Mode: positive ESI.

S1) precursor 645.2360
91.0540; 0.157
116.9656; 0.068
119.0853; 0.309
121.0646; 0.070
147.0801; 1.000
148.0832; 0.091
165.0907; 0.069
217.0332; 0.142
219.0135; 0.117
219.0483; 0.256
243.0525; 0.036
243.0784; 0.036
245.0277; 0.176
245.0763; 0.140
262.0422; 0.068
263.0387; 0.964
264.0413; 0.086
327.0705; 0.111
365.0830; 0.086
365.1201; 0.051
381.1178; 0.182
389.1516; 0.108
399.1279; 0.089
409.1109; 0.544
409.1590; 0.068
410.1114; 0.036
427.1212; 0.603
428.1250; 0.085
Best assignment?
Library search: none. No formula scored well. Low-mass fragments fit 165.0907 C10H13O2+, 121.0646 C8H9O+, 119.0853 C9H11+, 91.0540 C7H7+. RT = 147 s

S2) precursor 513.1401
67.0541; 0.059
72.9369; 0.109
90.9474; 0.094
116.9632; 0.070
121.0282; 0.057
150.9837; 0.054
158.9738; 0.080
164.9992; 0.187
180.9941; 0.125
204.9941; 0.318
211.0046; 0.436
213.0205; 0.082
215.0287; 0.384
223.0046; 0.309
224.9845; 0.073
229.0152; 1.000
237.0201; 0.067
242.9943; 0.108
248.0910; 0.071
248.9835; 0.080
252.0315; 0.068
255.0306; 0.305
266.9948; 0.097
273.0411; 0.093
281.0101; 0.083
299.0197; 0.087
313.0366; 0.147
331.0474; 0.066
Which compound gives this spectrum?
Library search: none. No formula scored well. Low-mass fragments fit 67.0541 C5H7+. RT = 155 s

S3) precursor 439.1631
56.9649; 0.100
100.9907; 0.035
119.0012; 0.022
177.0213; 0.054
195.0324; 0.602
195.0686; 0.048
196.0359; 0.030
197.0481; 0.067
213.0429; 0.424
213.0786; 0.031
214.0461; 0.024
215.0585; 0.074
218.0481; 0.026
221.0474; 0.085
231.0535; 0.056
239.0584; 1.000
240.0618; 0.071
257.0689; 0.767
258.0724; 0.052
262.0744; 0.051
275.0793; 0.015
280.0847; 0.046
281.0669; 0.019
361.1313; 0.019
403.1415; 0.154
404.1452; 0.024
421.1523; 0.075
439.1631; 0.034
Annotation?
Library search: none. Ranked ion formulas (unconfirmed): C19H27N4O6S+ (90% of fragment height). Mass differences fit 2 H2O to 403.1415. RT = 144 s

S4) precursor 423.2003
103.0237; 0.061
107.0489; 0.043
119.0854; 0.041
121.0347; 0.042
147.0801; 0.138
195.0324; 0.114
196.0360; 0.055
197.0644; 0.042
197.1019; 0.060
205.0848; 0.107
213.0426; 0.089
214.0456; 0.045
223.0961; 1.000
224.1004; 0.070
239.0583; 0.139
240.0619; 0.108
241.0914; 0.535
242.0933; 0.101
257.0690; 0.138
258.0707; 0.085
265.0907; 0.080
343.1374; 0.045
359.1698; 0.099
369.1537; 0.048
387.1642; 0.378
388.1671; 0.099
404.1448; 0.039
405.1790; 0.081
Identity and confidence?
Best ion formula, uncertain: C22H31O8+. RT = 147 s.
Fragment ions: 107.0489 C7H7O+; 119.0854 C9H11+; 147.0801 C10H11O+; 197.0644 C6H13O7+; 197.1019 C7H17O6+; 205.0848 C12H13O3+; 223.0961 C12H15O4+; 240.0619 C11H12O6+•; 241.0914 C8H17O8+ loss of C14H14; 265.0907 C10H17O8+ loss of C12H14; 343.1374 C16H23O8+ loss of C6H8; 359.1698 C17H27O8+ loss of C5H4; 369.1537 C18H25O8+ loss of C4H6

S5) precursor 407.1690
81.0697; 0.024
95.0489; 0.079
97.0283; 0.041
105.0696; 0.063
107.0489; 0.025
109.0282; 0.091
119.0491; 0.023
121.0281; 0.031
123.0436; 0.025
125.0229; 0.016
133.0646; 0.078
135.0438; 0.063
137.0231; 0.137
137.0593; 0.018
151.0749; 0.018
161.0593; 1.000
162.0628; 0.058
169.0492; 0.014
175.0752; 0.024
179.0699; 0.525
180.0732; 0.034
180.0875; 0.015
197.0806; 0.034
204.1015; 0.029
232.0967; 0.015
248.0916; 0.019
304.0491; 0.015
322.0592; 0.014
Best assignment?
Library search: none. No formula scored well. Low-mass fragments fit 109.0282 C6H5O2+, 105.0696 C8H9+, 95.0489 C6H7O+. RT = 126 s

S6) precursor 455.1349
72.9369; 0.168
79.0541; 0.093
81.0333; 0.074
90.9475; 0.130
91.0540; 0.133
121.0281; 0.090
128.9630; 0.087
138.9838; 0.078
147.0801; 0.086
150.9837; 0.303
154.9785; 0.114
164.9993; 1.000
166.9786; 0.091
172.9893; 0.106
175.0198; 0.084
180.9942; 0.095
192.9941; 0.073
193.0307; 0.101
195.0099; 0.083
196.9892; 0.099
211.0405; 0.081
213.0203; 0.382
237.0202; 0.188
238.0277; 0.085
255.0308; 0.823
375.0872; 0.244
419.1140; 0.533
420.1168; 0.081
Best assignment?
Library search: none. No formula scored well. Mass differences fit 2 H2O to 419.1140. Low-mass fragments fit 91.0540 C7H7+, 81.0333 C5H5O+, 79.0541 C6H7+. RT = 144 s

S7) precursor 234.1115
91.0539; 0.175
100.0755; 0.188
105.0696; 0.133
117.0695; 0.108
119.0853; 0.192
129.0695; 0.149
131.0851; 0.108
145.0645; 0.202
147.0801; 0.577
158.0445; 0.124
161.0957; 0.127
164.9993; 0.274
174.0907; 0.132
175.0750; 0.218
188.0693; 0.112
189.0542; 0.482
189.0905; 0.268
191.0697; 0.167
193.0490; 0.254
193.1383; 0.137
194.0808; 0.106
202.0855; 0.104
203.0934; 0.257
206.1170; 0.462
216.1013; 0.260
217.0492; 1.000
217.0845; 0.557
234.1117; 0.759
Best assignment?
Best ion formula, uncertain: C13H16NO3+. RT = 148 s.
Fragment ions: 91.0539 C7H7+ loss of C6H9NO3; 100.0755 C5H10NO+ loss of C8H6O2; 105.0696 C8H9+ loss of C5H7NO3; 117.0695 C9H9+ loss of C4H7NO3; 119.0853 C9H11+ loss of C4H5NO3; 129.0695 C10H9+ loss of C3H7NO3; 131.0851 C10H11+ loss of C3H5NO3; 145.0645 C10H9O+ loss of C3H7NO2; 147.0801 C10H11O+ loss of C3H5NO2; 161.0957 C11H13O+ loss of C2H3NO2; 174.0907 C11H12NO+ loss of C2H4O2; 175.0750 C11H11O2+ loss of C2H5NO; 188.0693 C11H10NO2+ loss of C2H6O; 189.0542 C11H9O3+ loss of C2H7N; 189.0905 C12H13O2+ loss of CH3NO; 191.0697 C11H11O3+ loss of C2H5N; 194.0808 C10H12NO3+ loss of C3H4; 202.0855 C12H12NO2+ loss of CH4O; 203.0934 C12H13NO2+•; 206.1170 C12H16NO2+ loss of CO; 216.1013 C13H14NO2+ loss of H2O; 217.0845 C13H13O3+ loss of NH3; 234.1117 precursor

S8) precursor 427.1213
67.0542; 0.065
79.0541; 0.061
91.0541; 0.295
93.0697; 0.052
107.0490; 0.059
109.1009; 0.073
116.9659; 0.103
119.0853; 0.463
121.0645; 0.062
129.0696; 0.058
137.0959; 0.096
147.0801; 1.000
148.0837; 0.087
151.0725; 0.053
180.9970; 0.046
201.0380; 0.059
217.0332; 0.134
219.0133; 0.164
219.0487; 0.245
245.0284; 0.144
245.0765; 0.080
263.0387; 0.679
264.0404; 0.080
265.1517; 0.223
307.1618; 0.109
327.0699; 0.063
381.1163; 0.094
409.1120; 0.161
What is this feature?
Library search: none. Ranked ion formulas (unconfirmed): C18H20N4NaO7+ (87% of fragment height). Mass differences fit H2O to 409.1120. Low-mass fragments fit 137.0959 C9H13O+, 129.0696 C10H9+, 121.0645 C8H9O+, 119.0853 C9H11+, 109.1009 C8H13+, 107.0490 C7H7O+, 93.0697 C7H9+, 91.0541 C7H7+, 79.0541 C6H7+, 67.0542 C5H7+. RT = 146 s

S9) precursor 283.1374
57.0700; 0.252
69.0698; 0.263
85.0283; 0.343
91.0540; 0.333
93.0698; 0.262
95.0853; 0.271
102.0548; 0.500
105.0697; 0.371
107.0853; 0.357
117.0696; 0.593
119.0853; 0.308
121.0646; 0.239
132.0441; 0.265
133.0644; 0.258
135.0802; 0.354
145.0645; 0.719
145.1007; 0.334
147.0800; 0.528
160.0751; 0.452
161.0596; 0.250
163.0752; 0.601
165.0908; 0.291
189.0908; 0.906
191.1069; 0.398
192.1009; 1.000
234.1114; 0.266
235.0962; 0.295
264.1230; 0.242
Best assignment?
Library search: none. No formula scored well. Low-mass fragments fit 165.0908 C10H13O2+, 145.1007 C11H13+, 135.0802 C9H11O+, 121.0646 C8H9O+, 119.0853 C9H11+, 117.0696 C9H9+, 107.0853 C8H11+, 105.0697 C8H9+, 102.0548 C4H8NO2+, 95.0853 C7H11+, 93.0698 C7H9+, 91.0540 C7H7+, 85.0283 C4H5O2+, 69.0698 C5H9+, 57.0700 C4H9+. RT = 104 s

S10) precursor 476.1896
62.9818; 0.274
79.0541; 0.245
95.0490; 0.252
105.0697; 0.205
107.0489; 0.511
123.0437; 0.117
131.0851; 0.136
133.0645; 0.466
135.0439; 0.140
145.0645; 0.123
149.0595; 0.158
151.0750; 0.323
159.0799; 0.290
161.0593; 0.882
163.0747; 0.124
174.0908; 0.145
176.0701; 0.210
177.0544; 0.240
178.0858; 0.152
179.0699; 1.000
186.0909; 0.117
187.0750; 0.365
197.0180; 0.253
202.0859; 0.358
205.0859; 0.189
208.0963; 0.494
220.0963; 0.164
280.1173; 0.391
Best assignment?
Best ion formula, uncertain: C24H30NO9+. RT = 138 s.
Fragment ions: 79.0541 C6H7+; 95.0490 C6H7O+; 105.0697 C8H9+; 107.0489 C7H7O+; 123.0437 C7H7O2+; 131.0851 C10H11+; 133.0645 C9H9O+; 135.0439 C8H7O2+; 145.0645 C10H9O+; 149.0595 C9H9O2+; 151.0750 C9H11O2+; 159.0799 C11H11O+; 161.0593 C10H9O2+; 163.0747 C10H11O2+; 174.0908 C11H12NO+; 176.0701 C10H10NO2+; 177.0544 C10H9O3+; 178.0858 C10H12NO2+; 179.0699 C10H11O3+; 186.0909 C12H12NO+; 187.0750 C12H11O2+; 202.0859 C12H12NO2+; 205.0859 C12H13O3+; 208.0963 C11H14NO3+; 220.0963 C12H14NO3+; 280.1173 C14H18NO5+ loss of C10H12O4

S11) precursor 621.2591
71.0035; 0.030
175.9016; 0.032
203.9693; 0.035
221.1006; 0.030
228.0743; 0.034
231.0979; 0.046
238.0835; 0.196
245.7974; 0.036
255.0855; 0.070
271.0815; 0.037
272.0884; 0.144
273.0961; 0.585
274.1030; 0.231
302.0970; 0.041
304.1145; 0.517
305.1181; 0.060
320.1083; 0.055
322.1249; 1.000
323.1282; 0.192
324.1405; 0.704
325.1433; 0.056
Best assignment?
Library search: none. Ranked ion formulas (unconfirmed): C25H41N4O14+ (90% of fragment height). RT = 115 s

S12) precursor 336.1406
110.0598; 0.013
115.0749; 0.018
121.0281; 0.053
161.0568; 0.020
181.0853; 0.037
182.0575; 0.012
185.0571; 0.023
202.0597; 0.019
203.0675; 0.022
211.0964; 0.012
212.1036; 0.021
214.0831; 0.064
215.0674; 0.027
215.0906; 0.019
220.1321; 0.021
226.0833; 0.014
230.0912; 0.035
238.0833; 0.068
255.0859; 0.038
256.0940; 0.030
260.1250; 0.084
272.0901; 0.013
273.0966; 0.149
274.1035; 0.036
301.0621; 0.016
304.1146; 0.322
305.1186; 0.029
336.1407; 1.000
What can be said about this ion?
Likely formula C15H23NO6 ([M+Na]+, ion C15H23NNaO6+). RT = 156 s.
Fragment ions: 110.0598 C6H8NO+; 115.0749 C6H11O2+; 121.0281 C7H5O2+; 161.0568 C8H10NaO2+ loss of C7H13NO4; 181.0853 C10H13O3+ loss of C5H10NNaO3; 185.0571 C10H10NaO2+ loss of C5H13NO4; 203.0675 C10H12NaO3+ loss of C5H11NO3; 212.1036 C12H15NNaO+ loss of C3H8O5; 214.0831 C11H13NNaO2+ loss of C4H10O4; 215.0674 C11H12NaO3+ loss of C4H11NO3; 215.0906 C10H15O5+ loss of C5H8NNaO; 220.1321 C13H18NO2+ loss of C2H5NaO4; 230.0912 C12H15NaO3+•; 255.0859 C12H15O6+ loss of C3H8NNa; 260.1250 C13H19NNaO3+ loss of C2H4O3; 274.1035 C13H17NNaO4+ loss of C2H6O2; 304.1146 C14H19NNaO5+ loss of CH4O; 336.1407 precursor

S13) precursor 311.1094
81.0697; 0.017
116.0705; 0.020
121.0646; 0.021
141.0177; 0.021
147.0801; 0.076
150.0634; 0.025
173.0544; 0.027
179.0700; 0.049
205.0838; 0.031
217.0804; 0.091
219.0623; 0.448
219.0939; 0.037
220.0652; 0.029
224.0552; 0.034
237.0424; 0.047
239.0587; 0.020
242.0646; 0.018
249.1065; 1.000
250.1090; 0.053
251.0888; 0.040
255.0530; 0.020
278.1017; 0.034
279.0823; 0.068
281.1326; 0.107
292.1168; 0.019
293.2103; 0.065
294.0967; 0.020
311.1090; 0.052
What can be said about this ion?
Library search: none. No formula scored well. RT = 149 s

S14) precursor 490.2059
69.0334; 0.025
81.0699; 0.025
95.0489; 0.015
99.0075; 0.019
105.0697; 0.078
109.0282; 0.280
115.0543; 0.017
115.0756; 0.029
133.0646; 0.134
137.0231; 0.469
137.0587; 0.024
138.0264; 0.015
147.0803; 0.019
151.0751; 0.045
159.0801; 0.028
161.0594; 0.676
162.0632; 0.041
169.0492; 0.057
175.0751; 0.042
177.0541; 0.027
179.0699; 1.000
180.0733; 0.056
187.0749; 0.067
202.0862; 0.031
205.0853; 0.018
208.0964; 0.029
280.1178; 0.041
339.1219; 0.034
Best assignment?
Best ion formula, uncertain: C25H32NO9+. RT = 129 s.
Fragment ions: 105.0697 C8H9+; 109.0282 C6H5O2+; 133.0646 C9H9O+; 137.0231 C7H5O3+; 151.0751 C9H11O2+; 161.0594 C10H9O2+; 169.0492 C8H9O4+; 175.0751 C11H11O2+; 179.0699 C10H11O3+; 187.0749 C12H11O2+; 280.1178 C14H18NO5+

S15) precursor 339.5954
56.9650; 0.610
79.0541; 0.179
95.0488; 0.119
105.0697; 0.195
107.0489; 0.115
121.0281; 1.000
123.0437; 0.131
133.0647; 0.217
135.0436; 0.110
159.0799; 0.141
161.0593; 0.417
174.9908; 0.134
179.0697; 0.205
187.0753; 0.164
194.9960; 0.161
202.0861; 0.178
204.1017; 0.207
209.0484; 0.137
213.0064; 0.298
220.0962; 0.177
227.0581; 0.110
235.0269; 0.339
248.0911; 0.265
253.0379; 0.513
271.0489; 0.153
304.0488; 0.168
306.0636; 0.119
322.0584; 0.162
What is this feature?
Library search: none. No formula scored well. Low-mass fragments fit 123.0437 C7H7O2+, 107.0489 C7H7O+, 105.0697 C8H9+, 95.0488 C6H7O+, 79.0541 C6H7+. RT = 125 s

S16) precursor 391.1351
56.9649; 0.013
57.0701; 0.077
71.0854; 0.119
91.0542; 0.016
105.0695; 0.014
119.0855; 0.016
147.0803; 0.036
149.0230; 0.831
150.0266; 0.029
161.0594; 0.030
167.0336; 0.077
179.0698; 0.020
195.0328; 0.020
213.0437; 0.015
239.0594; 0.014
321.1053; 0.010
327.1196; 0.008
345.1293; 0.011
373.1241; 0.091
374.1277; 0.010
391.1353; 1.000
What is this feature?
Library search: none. No formula scored well. Mass differences fit H2O to 373.1241. Low-mass fragments fit 71.0854 C5H11+, 57.0701 C4H9+. RT = 143 s

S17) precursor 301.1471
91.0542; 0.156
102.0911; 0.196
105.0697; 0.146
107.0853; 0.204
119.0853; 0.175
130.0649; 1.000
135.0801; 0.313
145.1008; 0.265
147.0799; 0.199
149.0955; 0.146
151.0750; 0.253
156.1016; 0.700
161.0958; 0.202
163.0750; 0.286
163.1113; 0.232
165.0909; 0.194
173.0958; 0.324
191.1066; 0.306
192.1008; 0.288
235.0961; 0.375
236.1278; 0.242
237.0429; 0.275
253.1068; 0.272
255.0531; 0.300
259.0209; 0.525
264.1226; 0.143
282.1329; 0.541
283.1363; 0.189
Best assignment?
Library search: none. No formula scored well. Low-mass fragments fit 165.0909 C10H13O2+, 163.1113 C11H15O+, 149.0955 C10H13O+, 145.1008 C11H13+, 135.0801 C9H11O+, 130.0649 C9H8N+, 119.0853 C9H11+, 107.0853 C8H11+, 105.0697 C8H9+, 102.0911 C5H12NO+, 91.0542 C7H7+. RT = 104 s

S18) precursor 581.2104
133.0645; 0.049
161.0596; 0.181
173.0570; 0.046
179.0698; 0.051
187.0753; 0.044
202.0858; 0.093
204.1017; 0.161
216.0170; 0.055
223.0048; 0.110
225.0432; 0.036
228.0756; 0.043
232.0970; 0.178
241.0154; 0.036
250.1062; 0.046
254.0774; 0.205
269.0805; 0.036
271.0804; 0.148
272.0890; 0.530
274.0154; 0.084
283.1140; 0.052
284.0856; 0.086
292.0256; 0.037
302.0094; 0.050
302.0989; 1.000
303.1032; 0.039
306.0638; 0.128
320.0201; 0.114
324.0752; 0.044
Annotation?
Best ion formula, uncertain: C28H34N2NaO10+. Another ion of the same compound would help confirm this. RT = 140 s.
Fragment ions: 133.0645 C9H9O+; 161.0596 C10H9O2+; 173.0570 C9H10NaO2+; 179.0698 C10H11O3+; 187.0753 C12H11O2+; 202.0858 C12H12NO2+; 204.1017 C12H14NO2+; 223.0048 C4H8NaO9+; 232.0970 C13H14NO3+; 250.1062 C13H16NO4+; 254.0774 C13H13NNaO3+; 271.0804 C12H15O7+; 272.0890 C13H15NNaO4+; 274.0154 C7H9NNaO9+; 283.1140 C12H20NaO6+; 302.0989 C14H17NNaO5+

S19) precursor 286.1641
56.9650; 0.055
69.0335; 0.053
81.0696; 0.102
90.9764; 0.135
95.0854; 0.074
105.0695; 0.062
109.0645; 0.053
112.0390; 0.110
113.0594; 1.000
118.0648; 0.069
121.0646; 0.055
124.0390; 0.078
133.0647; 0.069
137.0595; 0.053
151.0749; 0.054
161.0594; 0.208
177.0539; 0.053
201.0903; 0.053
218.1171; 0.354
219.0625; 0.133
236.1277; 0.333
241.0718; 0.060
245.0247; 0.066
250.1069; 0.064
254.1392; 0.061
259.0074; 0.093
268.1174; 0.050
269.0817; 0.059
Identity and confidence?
Best ion formula, uncertain: C14H24NO5+. RT = 113 s.
Fragment ions: 69.0335 C4H5O+; 81.0696 C6H9+; 95.0854 C7H11+ loss of C7H13NO5; 105.0695 C8H9+ loss of C6H15NO5; 109.0645 C7H9O+ loss of C7H15NO4; 112.0390 C5H6NO2+ loss of C9H18O3; 113.0594 C6H9O2+ loss of C8H15NO3; 118.0648 C8H8N+ loss of C6H16O5; 121.0646 C8H9O+ loss of C6H15NO4; 124.0390 C6H6NO2+ loss of C8H18O3; 133.0647 C9H9O+ loss of C5H15NO4; 137.0595 C8H9O2+ loss of C6H15NO3; 151.0749 C9H11O2+ loss of C5H13NO3; 201.0903 C13H13O2+ loss of CH11NO3; 218.1171 C13H16NO2+ loss of CH8O3; 236.1277 C13H18NO3+ loss of CH6O2

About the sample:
Source: Alternaria
MS platform: Q Exactive
Material: fungal culture extract
Time: 3 weeks
Method: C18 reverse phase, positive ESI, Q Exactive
Extract: ethyl acetate
Study: Chemical and Genetic Fungal Diversity
Tags: LCMS, ALTERNARIA
